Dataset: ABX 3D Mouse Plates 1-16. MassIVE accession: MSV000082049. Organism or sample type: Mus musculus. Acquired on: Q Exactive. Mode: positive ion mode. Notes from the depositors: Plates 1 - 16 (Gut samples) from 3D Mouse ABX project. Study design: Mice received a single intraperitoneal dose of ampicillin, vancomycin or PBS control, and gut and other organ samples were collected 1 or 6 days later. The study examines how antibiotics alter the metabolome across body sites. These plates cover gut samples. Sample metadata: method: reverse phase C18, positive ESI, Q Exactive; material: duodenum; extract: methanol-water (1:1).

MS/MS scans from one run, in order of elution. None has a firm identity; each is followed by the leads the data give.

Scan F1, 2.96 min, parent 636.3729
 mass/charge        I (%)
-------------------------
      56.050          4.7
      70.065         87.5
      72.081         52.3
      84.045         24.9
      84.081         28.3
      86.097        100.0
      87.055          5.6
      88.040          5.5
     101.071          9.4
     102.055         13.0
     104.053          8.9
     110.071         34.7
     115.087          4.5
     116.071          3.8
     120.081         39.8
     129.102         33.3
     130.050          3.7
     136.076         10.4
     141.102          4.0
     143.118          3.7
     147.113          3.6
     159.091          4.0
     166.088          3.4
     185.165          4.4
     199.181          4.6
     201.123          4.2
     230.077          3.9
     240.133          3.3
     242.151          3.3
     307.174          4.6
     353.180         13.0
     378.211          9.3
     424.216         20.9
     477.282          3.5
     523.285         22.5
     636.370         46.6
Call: Small ions: 136.076 C8H10NO+, 120.081 C8H10N+, 110.071 C5H8N3+, 102.055 C4H8NO2+, 101.071 C4H9N2O+, 88.040 C3H6NO2+, 87.055 C3H7N2O+, 86.097 C5H12N+, 84.081 C5H10N+, 84.045 C4H6NO+, 72.081 C4H10N+, 70.065 C4H8N+. Commonly read as 120.081 (phenylalanine immonium), 110.071 (histidine immonium), 86.097 (leucine or isoleucine immonium), though other structures fit.

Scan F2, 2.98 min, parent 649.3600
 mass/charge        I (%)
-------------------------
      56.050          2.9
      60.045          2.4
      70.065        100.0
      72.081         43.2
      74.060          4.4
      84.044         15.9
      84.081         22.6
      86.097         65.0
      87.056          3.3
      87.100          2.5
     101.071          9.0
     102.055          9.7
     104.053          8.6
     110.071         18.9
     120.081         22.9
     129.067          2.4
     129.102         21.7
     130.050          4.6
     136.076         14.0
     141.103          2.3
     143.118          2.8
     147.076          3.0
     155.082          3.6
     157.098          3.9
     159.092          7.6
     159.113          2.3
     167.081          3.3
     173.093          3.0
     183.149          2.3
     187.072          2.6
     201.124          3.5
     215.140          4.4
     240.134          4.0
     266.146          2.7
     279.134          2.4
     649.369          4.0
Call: Small ions: 159.092 C10H11N2+, 136.076 C8H10NO+, 120.081 C8H10N+, 110.071 C5H8N3+, 102.055 C4H8NO2+, 101.071 C4H9N2O+, 86.097 C5H12N+, 84.081 C5H10N+, 84.044 C4H6NO+, 72.081 C4H10N+, 70.065 C4H8N+. Commonly read as 120.081 (phenylalanine immonium), 110.071 (histidine immonium), 86.097 (leucine or isoleucine immonium), though other structures fit.

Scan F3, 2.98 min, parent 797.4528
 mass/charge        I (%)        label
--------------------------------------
      70.065         69.9     C4H8N+
      72.081         63.5    C4H10N+
      84.044          4.7    C4H6NO+
      84.081          3.6
      86.097         45.6    C5H12N+
      87.055          6.2   C3H7N2O+
     101.071          5.5   C4H9N2O+
     110.071          4.7    C5H8N3+
     115.087          3.3
     120.081          5.2    C8H10N+
     129.102          4.8
     130.050          8.0   C5H8NO3+
     136.076          3.3
     147.077         27.0 C5H11N2O3+
     167.082         10.0 C8H11N2O2+
     169.098          5.6 C8H13N2O2+
     183.113          6.8 C9H15N2O2+
     184.108         10.0 C8H14N3O2+
     186.123          5.1 C8H16N3O2+
     195.077          3.9
     200.140         11.7 C9H18N3O2+
     212.103        100.0 C9H14N3O3+
     213.086          3.5
     213.106          4.9
     214.119         29.1 C9H16N3O3+
     228.135          4.3 C10H18N3O3+
     260.161         20.9 C11H22N3O4+
     280.165          7.8 C14H22N3O3+
     283.178          3.8
     297.192          4.2
     299.208          5.0 C14H27N4O3+
     325.187         26.6
     327.203          3.3
     454.231          4.3
     471.256         46.7
     472.258          5.3
Call: C35H61N10O11+; most likely C35H60N10O11 as [M+H]+. No structure assigned. (p = 0.77)

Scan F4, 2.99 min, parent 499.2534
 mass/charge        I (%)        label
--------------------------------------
      70.065        100.0     C4H8N+
      72.081         55.1    C4H10N+
      84.045         17.8    C4H6NO+
      84.081         20.3    C5H10N+
      86.097         93.1    C5H12N+
     102.055          8.1   C4H8NO2+
     110.071         27.6    C5H8N3+
     116.070          8.9  C5H10NO2+
     120.081         26.4    C8H10N+
     129.102         21.0
     130.050          6.0   C5H8NO3+
     136.076          9.9   C8H10NO+
     141.102          9.5  C7H13N2O+
     145.028         23.7    C9H5O2+
     156.077          7.0 C6H10N3O2+
     169.098         10.7 C8H13N2O2+
     169.134          6.3  C9H17N2O+
     173.129          6.1 C8H17N2O2+
     177.055         85.4   C10H9O3+
     178.058         11.4
     183.149          5.8 C10H19N2O+
     188.069         18.7 C9H11NNaO2+
     211.106         12.0 C8H16N2NaO3+
     215.139          8.7 C10H19N2O3+
     229.155          6.5 C11H21N2O3+
     234.113         45.5 C13H16NO3+
     235.116          9.2
     300.192          8.8 C14H26N3O4+
     305.187          9.3
     312.167         10.1
     322.213         32.6 C17H28N3O3+
     323.215         10.1
     358.174         29.8 C17H25N3NaO4+
     402.202         14.1 C21H28N3O5+ (C3H8NNaO lost)
     455.226         27.7 C22H32N4NaO5+ (C2H4O lost)
     499.254         84.9 C24H36N4NaO6+ precursor
Call: C24H36N4NaO6+; most likely C24H36N4O6 as [M+Na]+. No structure assigned. This scan alone may not settle the call. (p = 0.87).
Chance of each structure for C24H36N4O6 [M+Na]+: CCC(C)C(N)C(=O)NC(C(=O)NC(Cc1ccccc1)C(=O)N1CCCC1C(=O)O)C(C)O (in silico): 0.08; CCC(C)C(NC(=O)C(N)C(C)O)C(=O)NC(Cc1ccccc1)C(=O)N1CCCC1C(=O)O (in silico): 0.03; none of these: 0.89

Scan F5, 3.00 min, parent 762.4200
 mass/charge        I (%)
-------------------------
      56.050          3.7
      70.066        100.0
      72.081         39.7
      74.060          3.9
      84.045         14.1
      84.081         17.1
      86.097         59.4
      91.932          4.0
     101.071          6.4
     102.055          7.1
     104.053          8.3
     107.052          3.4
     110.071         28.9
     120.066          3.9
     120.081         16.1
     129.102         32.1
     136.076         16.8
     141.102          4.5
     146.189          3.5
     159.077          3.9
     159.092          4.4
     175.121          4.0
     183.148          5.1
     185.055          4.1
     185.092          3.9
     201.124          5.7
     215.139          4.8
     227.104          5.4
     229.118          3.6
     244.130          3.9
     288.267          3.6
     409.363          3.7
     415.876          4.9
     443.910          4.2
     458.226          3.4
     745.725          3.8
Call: Small ions: 136.076 C8H10NO+, 120.081 C8H10N+, 110.071 C5H8N3+, 102.055 C4H8NO2+, 101.071 C4H9N2O+, 86.097 C5H12N+, 84.081 C5H10N+, 84.045 C4H6NO+, 72.081 C4H10N+, 70.066 C4H8N+. Commonly read as 136.076 (tyrosine immonium), 120.081 (phenylalanine immonium), 110.071 (histidine immonium), though other structures fit.

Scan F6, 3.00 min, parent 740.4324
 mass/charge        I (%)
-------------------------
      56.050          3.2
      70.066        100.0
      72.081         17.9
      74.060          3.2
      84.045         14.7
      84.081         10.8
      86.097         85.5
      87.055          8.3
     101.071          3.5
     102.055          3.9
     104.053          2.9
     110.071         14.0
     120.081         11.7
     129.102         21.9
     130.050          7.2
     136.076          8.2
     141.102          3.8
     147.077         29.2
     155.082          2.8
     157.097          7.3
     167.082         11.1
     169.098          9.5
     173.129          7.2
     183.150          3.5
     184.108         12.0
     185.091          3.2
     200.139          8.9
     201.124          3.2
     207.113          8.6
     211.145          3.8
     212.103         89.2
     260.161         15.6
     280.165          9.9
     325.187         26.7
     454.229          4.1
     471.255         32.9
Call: Small ions: 173.129 C8H17N2O2+, 169.098 C8H13N2O2+, 167.082 C8H11N2O2+, 157.097 C7H13N2O2+, 147.077 C5H11N2O3+, 136.076 C8H10NO+, 130.050 C5H8NO3+, 120.081 C8H10N+, 110.071 C5H8N3+, 87.055 C3H7N2O+, 86.097 C5H12N+, 84.081 C5H10N+, 84.045 C4H6NO+, 72.081 C4H10N+, 70.066 C4H8N+. Commonly read as 86.097 (leucine or isoleucine immonium), 70.066 (proline immonium), though other structures fit.

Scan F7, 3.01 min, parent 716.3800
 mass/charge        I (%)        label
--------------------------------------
      70.065         69.5     C4H8N+
      72.081         22.3    C4H10N+
      74.060          6.5    C3H8NO+
      84.045         13.4    C4H6NO+
      84.081         13.7    C5H10N+
      86.097        100.0    C5H12N+
      87.055          2.6
      87.100          7.7
     101.071         11.2   C4H9N2O+
     102.055          9.4   C4H8NO2+
     104.053          3.4
     110.071         17.6    C5H8N3+
     116.071          2.5
     120.081          9.0    C8H10N+
     129.066          6.0  C5H9N2O2+
     129.102         22.4
     130.050          2.9
     136.076          3.1
     143.118         18.9  C7H15N2O+
     155.082          6.0 C7H11N2O2+
     171.113         12.6 C8H15N2O2+
     173.092          2.8
     183.113          3.7
     183.149          2.5
     187.144          8.6 C9H19N2O2+
     197.129          6.6 C10H17N2O2+
     200.140          3.6
     201.124          8.3 C9H17N2O3+
     213.087          2.9
     215.140          3.1
     228.135         12.8 C10H18N3O3+
     229.119          6.5 C10H17N2O4+
     229.155          2.7
     263.087          6.0 C9H15N2O7+
     313.222          2.6
     341.220          2.7
Call: Best ion formula, uncertain: C31H54N7O12+. (p = 0.69)

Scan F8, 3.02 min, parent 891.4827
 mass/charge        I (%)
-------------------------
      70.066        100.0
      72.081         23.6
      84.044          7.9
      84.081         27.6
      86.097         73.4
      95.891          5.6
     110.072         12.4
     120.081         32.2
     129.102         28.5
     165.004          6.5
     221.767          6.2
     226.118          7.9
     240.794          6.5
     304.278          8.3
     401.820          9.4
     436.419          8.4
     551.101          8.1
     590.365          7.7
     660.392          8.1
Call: Best ion formula, uncertain: C41H65N10O12+. What was isolated is the M+2 isotope of that ion. (p = 0.52)

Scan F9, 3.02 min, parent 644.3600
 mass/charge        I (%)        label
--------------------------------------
      56.050          4.9     C3H6N+
      70.066        100.0     C4H8N+
      71.069          5.7
      72.081         24.9    C4H10N+
      74.060          6.4    C3H8NO+
      84.045         11.7    C4H6NO+
      84.081         23.9    C5H10N+
      86.097         97.6    C5H12N+
      87.056          5.3   C3H7N2O+
      87.100          3.0
      88.039          2.5
     101.071          2.5
     102.055          9.8   C4H8NO2+
     110.071         32.4    C5H8N3+
     115.087          2.4
     120.081         11.9    C8H10N+
     129.102         17.5
     130.050          2.5
     130.087          2.6
     136.076          5.0   C8H10NO+
     143.082          2.6
     143.118          7.4  C7H15N2O+
     147.113          4.9 C6H15N2O2+
     157.134          2.4
     159.077          2.3
     159.091          2.3
     171.113          5.0 C8H15N2O2+
     183.149          6.3 C10H19N2O+
     185.165          6.0 C10H21N2O+
     187.107          4.6 C8H15N2O3+
     199.108          2.2
     201.124          9.2 C9H17N2O3+
     209.104          4.9 C9H13N4O2+
     211.145          2.4
     215.139          9.7 C10H19N2O3+
     229.155         14.2 C11H21N2O3+
Call: Best ion formula, uncertain: C28H50N7O10+. This scan alone may not settle the call. (p = 0.83)

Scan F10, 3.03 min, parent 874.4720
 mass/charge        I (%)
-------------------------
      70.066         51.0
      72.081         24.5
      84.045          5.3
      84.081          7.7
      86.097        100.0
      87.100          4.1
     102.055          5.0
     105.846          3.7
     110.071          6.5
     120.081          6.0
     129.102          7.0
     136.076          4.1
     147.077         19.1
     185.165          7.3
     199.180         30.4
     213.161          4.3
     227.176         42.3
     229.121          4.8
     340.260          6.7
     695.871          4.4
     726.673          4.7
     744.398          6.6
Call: Small ions: 147.077 C5H11N2O3+, 120.081 C8H10N+, 110.071 C5H8N3+, 86.097 C5H12N+, 84.081 C5H10N+, 84.045 C4H6NO+, 72.081 C4H10N+, 70.066 C4H8N+. Commonly read as 86.097 (leucine or isoleucine immonium), 70.066 (proline immonium), though other structures fit.

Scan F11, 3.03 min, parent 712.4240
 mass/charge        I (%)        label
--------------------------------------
      70.065        100.0     C4H8N+
      71.069          2.4
      72.081          6.1    C4H10N+
      84.044          4.4    C4H6NO+
      84.081          2.6
      86.097         46.8    C5H12N+
      87.100          2.5
      90.055          5.9   C3H8NO2+
     102.055          9.5   C4H8NO2+
     110.071          3.5
     127.087         15.1  C6H11N2O+
     129.102          3.5
     155.082         82.3 C7H11N2O2+
     156.086          2.8
     159.077          2.3
     187.071          7.3 C7H11N2O4+
     197.129          9.9 C10H17N2O2+
     199.181          8.3 C11H23N2O+
     203.139          8.8 C9H19N2O3+
     215.139          7.3 C10H19N2O3+
     225.124          3.4
     227.176          3.3
     243.134          6.7 C11H19N2O4+
     256.129         14.2 C11H18N3O4+
     284.124         84.7 C12H18N3O5+
     285.127          5.2
     300.155          7.8 C13H22N3O5+
     301.153          1.9
     351.203          2.4
     369.214         12.2
     397.208         29.1
     398.212          2.9
     468.241          1.9
     486.256         56.9 C21H36N5O8+
     487.260          5.3
     510.291          2.3
Call: C33H58N7O10+; most likely C33H57N7O10 as [M+H]+. No structure assigned. (p = 0.86)

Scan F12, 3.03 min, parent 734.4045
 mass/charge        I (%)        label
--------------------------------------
      70.065         61.6     C4H8N+
      72.081         12.5    C4H10N+
      84.044          5.2    C4H6NO+
      84.081          6.8    C5H10N+
      86.097         38.1    C5H12N+
     110.071         33.4    C5H8N3+
     120.081          9.5    C8H10N+
     129.102          7.0
     130.086          2.1
     136.076          7.3   C8H10NO+
     157.134          6.2  C8H17N2O+
     159.092          2.1
     162.102          6.9   C9H12N3+
     166.061         18.9  C7H8N3O2+
     181.109          5.4  C8H13N4O+
     183.150          2.1
     185.129          2.6
     201.124          2.2
     207.125         18.8 C10H15N4O+
     209.104         13.0 C9H13N4O2+
     235.119        100.0 C11H15N4O2+
     236.123          4.3
     249.172          2.2
     304.175          2.5
     306.156         18.4
     350.183          2.1
     391.246          2.3
     419.241         10.2
     421.242          9.4
     462.279          2.0
     490.277         12.0
     504.280          9.5
     550.278          5.0
     550.339          5.7
     603.358          4.8
     734.407         20.0 C33H57N7NaO10+ precursor
Call: C33H57N7NaO10+; most likely C33H57N7O10 as [M+Na]+. No structure assigned. This ion alone may not settle the call. (p = 0.80)

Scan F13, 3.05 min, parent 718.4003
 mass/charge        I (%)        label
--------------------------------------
      69.070          5.7      C5H9+
      70.065         43.7     C4H8N+
      72.081         16.1    C4H10N+
      74.060         16.1    C3H8NO+
      84.045         11.6    C4H6NO+
      84.081         12.4    C5H10N+
      86.097        100.0    C5H12N+
      87.100          2.7
     101.071          7.4   C4H9N2O+
     102.055          5.5   C4H8NO2+
     110.071         14.1    C5H8N3+
     120.081          5.9    C8H10N+
     129.102         11.4
     143.118         38.0  C7H15N2O+
     169.134          4.7  C9H17N2O+
     171.113         24.2 C8H15N2O2+
     183.112          2.6
     187.108          5.1 C8H15N2O3+
     187.144         27.4 C9H19N2O2+
     197.129          8.7 C10H17N2O2+
     201.124         19.5 C9H17N2O3+
     213.087          2.5
     215.140         15.9 C10H19N2O3+
     219.134          2.9
     227.139          2.6
     229.119         11.4 C10H17N2O4+
     254.150         25.9 C12H20N3O3+
     272.160         21.3 C12H22N3O4+
     286.140          3.1
     330.166         16.4 C14H24N3O6+
     339.238          2.5
     367.235          5.7 C18H31N4O4+
     369.177          5.8
     387.189          2.9
     482.262          5.9
     500.268          5.1 C17H38N7O10+
Call: Best ion formula, uncertain: C31H56N7O12+. (p = 0.58)

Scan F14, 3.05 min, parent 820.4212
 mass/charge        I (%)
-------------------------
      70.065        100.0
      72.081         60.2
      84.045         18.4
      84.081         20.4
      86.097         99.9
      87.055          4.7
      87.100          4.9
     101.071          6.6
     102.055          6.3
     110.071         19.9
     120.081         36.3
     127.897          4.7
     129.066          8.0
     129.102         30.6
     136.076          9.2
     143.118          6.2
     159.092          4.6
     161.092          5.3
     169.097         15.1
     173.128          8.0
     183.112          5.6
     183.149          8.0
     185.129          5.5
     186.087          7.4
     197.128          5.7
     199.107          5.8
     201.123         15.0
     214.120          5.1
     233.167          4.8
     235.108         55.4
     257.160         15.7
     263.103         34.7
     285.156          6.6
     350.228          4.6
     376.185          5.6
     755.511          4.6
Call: Small ions: 173.128 C8H17N2O2+, 169.097 C8H13N2O2+, 161.092 C6H13N2O3+, 143.118 C7H15N2O+, 136.076 C8H10NO+, 129.066 C5H9N2O2+, 120.081 C8H10N+, 110.071 C5H8N3+, 102.055 C4H8NO2+, 101.071 C4H9N2O+, 86.097 C5H12N+, 84.081 C5H10N+, 84.045 C4H6NO+, 72.081 C4H10N+, 70.065 C4H8N+. Commonly read as 120.081 (phenylalanine immonium), 110.071 (histidine immonium), 86.097 (leucine or isoleucine immonium), though other structures fit.

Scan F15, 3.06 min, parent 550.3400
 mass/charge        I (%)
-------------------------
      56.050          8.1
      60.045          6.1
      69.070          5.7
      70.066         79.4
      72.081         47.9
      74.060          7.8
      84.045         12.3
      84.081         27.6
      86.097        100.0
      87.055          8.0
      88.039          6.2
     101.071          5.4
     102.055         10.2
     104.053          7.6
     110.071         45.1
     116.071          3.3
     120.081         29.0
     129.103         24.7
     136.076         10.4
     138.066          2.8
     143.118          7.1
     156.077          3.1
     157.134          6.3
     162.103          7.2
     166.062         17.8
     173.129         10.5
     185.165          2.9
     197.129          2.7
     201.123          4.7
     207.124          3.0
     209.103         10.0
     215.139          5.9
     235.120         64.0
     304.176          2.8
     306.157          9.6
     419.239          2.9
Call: Small ions: 173.129 C8H17N2O2+, 162.103 C9H12N3+, 157.134 C8H17N2O+, 143.118 C7H15N2O+, 136.076 C8H10NO+, 120.081 C8H10N+, 110.071 C5H8N3+, 102.055 C4H8NO2+, 101.071 C4H9N2O+, 88.039 C3H6NO2+, 87.055 C3H7N2O+, 86.097 C5H12N+, 84.081 C5H10N+, 84.045 C4H6NO+, 74.060 C3H8NO+, 72.081 C4H10N+, 70.066 C4H8N+, 69.070 C5H9+, 60.045 C2H6NO+, 56.050 C3H6N+. Commonly read as 120.081 (phenylalanine immonium), 110.071 (histidine immonium), 86.097 (leucine or isoleucine immonium), though other structures fit.
